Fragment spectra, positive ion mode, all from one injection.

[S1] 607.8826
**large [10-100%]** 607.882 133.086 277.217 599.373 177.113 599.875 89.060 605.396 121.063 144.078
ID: Small ions: 133.086 C6H13O3+, 89.060 C4H9O2+. Possible markers: 133.086 (polyethylene glycol unit), 89.060 (polyethylene glycol unit). No formula scored well. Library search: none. Elutes at 5.8 min.

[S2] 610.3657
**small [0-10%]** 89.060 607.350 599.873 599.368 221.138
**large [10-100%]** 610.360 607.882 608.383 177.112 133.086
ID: Small ions: 133.086 C6H13O3+, 89.060 C4H9O2+. Possible markers: 133.086 (polyethylene glycol unit), 89.060 (polyethylene glycol unit). No formula scored well. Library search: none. Elutes at 5.8 min.

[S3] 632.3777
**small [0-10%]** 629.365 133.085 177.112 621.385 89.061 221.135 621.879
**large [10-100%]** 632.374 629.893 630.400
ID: No formula scored well. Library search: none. Elutes at 5.8 min.
